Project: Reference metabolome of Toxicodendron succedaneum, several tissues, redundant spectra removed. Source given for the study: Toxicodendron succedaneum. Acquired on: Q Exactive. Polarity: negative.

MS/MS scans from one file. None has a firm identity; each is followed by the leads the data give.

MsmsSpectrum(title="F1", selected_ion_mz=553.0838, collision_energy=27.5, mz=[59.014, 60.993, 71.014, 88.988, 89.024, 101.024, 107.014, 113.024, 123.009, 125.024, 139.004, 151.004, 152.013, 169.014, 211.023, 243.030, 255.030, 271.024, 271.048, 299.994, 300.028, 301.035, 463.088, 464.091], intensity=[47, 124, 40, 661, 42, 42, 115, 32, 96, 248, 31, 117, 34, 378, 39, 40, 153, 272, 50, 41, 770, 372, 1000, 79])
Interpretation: C23H21O16-; most likely C23H22O16 as [M-H]-. No structure assigned.
Assigned peaks: 463.088 C21H19O12- loss of C2H2O4; 300.028 C15H8O7-•; 243.030 C13H7O5-; 169.014 C7H5O5-; 125.024 C6H5O3-; 101.024 C4H5O3-; 89.024 C3H5O3-; 88.988 C2HO4-; 71.014 C3H3O2-; 60.993 CHO3-; 59.014 C2H3O2-

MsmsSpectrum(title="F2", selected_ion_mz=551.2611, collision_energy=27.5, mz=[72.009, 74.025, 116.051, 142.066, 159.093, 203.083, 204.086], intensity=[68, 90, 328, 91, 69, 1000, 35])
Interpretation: Ranked ion formulas (unconfirmed): C27H39N2O10- 0.75. If right, neutral C27H40N2O10, [M-H]-. Under C27H39N2O10-: fragments: 203.083 C11H11N2O2-, 159.093 C10H11N2-, 142.066 C10H8N-, 116.051 C8H6N-, 74.025 C2H4NO2-, 72.009 C2H2NO2-.

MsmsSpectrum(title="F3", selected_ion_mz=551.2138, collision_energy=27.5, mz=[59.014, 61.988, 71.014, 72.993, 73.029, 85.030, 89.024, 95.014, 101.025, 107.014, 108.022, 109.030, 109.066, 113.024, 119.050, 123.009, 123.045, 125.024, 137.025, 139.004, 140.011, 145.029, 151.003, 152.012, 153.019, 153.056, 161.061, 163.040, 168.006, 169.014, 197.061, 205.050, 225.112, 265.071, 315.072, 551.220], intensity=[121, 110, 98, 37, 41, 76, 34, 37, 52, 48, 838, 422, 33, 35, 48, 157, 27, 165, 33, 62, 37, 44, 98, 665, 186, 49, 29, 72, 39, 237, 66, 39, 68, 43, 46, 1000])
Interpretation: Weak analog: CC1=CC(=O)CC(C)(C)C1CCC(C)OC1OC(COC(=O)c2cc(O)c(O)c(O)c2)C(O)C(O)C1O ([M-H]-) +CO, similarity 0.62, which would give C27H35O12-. Small ions: 153.056 C8H9O3-, 125.024 C6H5O3-, 109.030 C6H5O2-, 101.025 C4H5O3-, 85.030 C4H5O2-, 71.014 C3H3O2-, 59.014 C2H3O2-.

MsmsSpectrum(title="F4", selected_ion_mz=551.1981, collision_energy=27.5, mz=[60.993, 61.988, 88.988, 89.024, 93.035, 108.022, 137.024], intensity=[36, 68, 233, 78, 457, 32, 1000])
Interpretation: Ranked ion formulas (unconfirmed): C23H35O15- 0.79; C36H27N2O4- 0.18. Under C23H35O15-: fragment formulas: 137.024 C7H5O3-, 93.035 C6H5O-, 89.024 C3H5O3-, 88.988 C2HO4-.

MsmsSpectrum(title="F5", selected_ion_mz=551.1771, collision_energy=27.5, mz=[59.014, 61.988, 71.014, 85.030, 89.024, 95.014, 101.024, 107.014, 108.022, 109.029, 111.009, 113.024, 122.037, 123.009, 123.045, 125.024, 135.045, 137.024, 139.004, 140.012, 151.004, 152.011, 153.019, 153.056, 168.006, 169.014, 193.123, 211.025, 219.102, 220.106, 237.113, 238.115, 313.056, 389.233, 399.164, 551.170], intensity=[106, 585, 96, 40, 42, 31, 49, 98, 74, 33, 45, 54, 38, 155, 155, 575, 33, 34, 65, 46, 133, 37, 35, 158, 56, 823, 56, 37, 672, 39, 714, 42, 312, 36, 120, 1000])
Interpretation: Small ions: 153.056 C8H9O3-, 125.024 C6H5O3-, 123.045 C7H7O2-, 113.024 C5H5O3-, 111.009 C5H3O3-, 101.024 C4H5O3-, 89.024 C3H5O3-, 71.014 C3H3O2-, 59.014 C2H3O2-.

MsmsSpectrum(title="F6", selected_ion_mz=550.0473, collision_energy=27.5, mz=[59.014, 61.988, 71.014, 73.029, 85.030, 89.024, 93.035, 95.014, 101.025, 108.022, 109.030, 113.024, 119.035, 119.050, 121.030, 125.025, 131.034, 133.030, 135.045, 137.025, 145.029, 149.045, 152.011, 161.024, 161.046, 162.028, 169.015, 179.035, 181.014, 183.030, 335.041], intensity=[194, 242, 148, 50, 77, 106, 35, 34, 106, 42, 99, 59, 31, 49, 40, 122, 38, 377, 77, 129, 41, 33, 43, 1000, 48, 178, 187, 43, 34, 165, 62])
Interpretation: Ranked ion formulas (unconfirmed): C22H16NO16- 0.85; C14H20N3O18S- 0.14. Under C22H16NO16-: peaks explained: 335.041 C15H11O9-, 183.030 C8H7O5-, 179.035 C9H7O4-, 169.015 C7H5O5-, 161.024 C9H5O3-, 145.029 C9H5O2-, 137.025 C7H5O3-, 135.045 C8H7O2-, 133.030 C8H5O2-, 125.025 C6H5O3-, 121.030 C7H5O2-, 119.050 C8H7O-, 113.024 C5H5O3-, 109.030 C6H5O2-, 101.025 C4H5O3-, 89.024 C3H5O3-, 85.030 C4H5O2-, 73.029 C3H5O2-, 71.014 C3H3O2-, 59.014 C2H3O2-.

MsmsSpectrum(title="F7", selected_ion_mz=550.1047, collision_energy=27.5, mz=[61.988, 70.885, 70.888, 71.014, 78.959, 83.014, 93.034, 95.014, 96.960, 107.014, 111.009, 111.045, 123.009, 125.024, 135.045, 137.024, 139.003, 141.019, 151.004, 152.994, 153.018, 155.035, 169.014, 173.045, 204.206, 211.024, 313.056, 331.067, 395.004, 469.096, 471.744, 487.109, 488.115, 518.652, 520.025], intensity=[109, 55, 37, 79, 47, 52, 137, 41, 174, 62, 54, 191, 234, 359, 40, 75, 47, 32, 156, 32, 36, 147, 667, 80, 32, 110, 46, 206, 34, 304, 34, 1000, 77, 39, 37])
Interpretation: Small ions: 125.024 C6H5O3-, 111.045 C6H7O2-, 111.009 C5H3O3-, 93.034 C6H5O-, 83.014 C4H3O2-, 71.014 C3H3O2-.

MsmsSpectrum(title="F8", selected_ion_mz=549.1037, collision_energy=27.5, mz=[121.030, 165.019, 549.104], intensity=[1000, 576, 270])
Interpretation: [M-H]- of C28H22O12; a weak lead is O=C(O)c1ccc(C(=O)OCCOC(=O)c2ccc(C(=O)OCCOC(=O)c3ccc(C(=O)O)cc3)cc2)cc1 or something close to it.
Assigned peaks: 549.104 C28H21O12- precursor; 165.019 C8H5O4-; 121.030 C7H5O2-
Structure candidates for C28H22O12 [M-H]-, most likely first: 0.38 O=C(O)c1ccc(C(=O)OCCOC(=O)c2ccc(C(=O)OCCOC(=O)c3ccc(C(=O)O)cc3)cc2)cc1; 0.62 none of these

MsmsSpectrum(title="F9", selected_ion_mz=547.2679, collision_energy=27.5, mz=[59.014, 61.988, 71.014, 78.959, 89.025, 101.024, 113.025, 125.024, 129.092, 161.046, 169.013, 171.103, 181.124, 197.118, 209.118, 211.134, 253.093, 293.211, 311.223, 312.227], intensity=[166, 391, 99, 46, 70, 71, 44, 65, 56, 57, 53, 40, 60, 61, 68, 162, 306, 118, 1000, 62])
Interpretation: Small ions: 161.046 C6H9O5-, 129.092 C7H13O2-, 125.024 C6H5O3-, 101.024 C4H5O3-, 89.025 C3H5O3-, 71.014 C3H3O2-, 59.014 C2H3O2-.

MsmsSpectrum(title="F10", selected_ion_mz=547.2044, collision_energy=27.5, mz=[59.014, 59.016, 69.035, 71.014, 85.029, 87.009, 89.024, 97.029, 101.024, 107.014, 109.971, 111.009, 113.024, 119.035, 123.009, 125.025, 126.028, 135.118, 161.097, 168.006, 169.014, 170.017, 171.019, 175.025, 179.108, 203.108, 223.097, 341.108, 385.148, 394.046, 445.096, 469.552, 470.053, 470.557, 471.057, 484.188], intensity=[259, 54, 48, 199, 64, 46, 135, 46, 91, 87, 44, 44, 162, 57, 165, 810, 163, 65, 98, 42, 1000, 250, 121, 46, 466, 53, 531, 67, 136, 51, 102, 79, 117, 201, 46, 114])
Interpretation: Tentative composition C24H35O14-.
Assigned peaks: 223.097 C12H15O4-; 203.108 C13H15O2-; 179.108 C11H15O2-; 175.025 C6H7O6-; 169.014 C7H5O5-; 161.097 C11H13O-; 135.118 C10H15-; 125.025 C6H5O3-; 119.035 C4H7O4-; 113.024 C5H5O3-; 111.009 C5H3O3-; 101.024 C4H5O3-; 97.029 C5H5O2-; 89.024 C3H5O3-; 87.009 C3H3O3-; 85.029 C4H5O2-; 71.014 C3H3O2-; 69.035 C4H5O-; 59.014 C2H3O2-

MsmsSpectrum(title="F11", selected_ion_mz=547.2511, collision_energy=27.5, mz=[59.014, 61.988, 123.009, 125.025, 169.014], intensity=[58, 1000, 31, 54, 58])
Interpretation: Ranked ion formulas (unconfirmed): C24H39N2O12- 0.78. Under C24H39N2O12-: fragment formulas: 169.014 C7H5O5-, 125.025 C6H5O3-, 59.014 C2H3O2-.

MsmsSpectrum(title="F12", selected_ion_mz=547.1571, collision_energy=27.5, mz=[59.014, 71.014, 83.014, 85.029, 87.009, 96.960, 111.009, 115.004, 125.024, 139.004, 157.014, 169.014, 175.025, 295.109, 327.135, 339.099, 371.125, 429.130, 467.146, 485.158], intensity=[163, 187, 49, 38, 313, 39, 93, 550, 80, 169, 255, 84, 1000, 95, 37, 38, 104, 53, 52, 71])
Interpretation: Tentative composition C25H27N2O12-.
Assigned peaks: 485.158 C24H25N2O9- loss of CH2O3; 467.146 C24H23N2O8- loss of CH4O4; 429.130 C21H21N2O8- loss of C4H6O4; 371.125 C19H19N2O6- loss of C6H8O6; 295.109 C17H15N2O3-; 175.025 C6H7O6-; 169.014 C7H5O5-; 157.014 C6H5O5-; 125.024 C6H5O3-; 115.004 C4H3O4-; 111.009 C5H3O3-; 87.009 C3H3O3-; 83.014 C4H3O2-; 71.014 C3H3O2-; 59.014 C2H3O2-

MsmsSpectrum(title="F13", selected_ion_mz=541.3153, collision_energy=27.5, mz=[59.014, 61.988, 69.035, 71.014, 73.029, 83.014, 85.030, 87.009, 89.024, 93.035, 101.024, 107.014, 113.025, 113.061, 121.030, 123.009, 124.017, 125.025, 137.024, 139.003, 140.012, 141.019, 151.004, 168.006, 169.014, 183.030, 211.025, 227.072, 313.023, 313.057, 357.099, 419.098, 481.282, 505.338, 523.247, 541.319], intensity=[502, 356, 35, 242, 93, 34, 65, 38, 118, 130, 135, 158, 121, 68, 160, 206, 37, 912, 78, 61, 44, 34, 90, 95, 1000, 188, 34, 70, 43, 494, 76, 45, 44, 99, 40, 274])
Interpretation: Small ions: 137.024 C7H5O3-, 125.025 C6H5O3-, 113.061 C6H9O2-, 113.025 C5H5O3-, 101.024 C4H5O3-, 93.035 C6H5O-, 89.024 C3H5O3-, 85.030 C4H5O2-, 73.029 C3H5O2-, 71.014 C3H3O2-, 59.014 C2H3O2-.

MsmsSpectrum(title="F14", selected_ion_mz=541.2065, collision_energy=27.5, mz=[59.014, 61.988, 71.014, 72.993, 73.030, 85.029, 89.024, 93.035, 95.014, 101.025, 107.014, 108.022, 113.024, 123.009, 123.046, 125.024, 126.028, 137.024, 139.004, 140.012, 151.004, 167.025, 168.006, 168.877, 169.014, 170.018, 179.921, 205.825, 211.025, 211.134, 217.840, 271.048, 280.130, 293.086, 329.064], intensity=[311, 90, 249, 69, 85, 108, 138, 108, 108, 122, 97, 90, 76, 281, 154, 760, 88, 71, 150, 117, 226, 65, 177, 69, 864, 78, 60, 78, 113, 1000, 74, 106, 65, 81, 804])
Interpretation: Small ions: 125.024 C6H5O3-, 123.046 C7H7O2-, 113.024 C5H5O3-, 101.025 C4H5O3-, 95.014 C5H3O2-, 93.035 C6H5O-, 89.024 C3H5O3-, 85.029 C4H5O2-, 73.030 C3H5O2-, 72.993 C2HO3-, 71.014 C3H3O2-, 59.014 C2H3O2-.

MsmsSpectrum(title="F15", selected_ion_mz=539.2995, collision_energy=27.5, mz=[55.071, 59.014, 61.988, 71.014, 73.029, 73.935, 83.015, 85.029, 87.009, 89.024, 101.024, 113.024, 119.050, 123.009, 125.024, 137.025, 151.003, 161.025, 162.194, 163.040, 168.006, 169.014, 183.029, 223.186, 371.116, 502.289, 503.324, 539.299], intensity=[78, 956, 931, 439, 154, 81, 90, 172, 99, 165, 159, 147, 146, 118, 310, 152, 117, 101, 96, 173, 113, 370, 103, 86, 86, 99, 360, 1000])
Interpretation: Losses from the precursor: HCl to 503.324. Small ions: 125.024 C6H5O3-, 113.024 C5H5O3-, 101.024 C4H5O3-, 89.024 C3H5O3-, 87.009 C3H3O3-, 85.029 C4H5O2-, 73.029 C3H5O2-, 71.014 C3H3O2-, 59.014 C2H3O2-. Often a marker: 113.024 (hexuronic acid or hexose fragment), 89.024 (lactate); isomers are possible.

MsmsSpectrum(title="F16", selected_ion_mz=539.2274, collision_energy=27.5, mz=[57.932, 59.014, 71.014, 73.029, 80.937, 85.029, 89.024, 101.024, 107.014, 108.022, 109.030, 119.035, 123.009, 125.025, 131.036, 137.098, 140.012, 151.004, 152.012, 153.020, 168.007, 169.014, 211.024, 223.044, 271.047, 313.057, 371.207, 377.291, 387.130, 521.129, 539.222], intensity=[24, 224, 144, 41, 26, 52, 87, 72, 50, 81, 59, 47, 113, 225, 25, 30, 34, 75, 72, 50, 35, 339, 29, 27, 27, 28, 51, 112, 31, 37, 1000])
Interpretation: Ranked ion formulas (unconfirmed): C30H35O9- 0.31. Small ions: 137.098 C9H13O-, 125.025 C6H5O3-, 119.035 C4H7O4-, 109.030 C6H5O2-, 101.024 C4H5O3-, 89.024 C3H5O3-, 85.029 C4H5O2-, 73.029 C3H5O2-, 71.014 C3H3O2-, 59.014 C2H3O2-. Often a marker: 89.024 (lactate); isomers are possible.
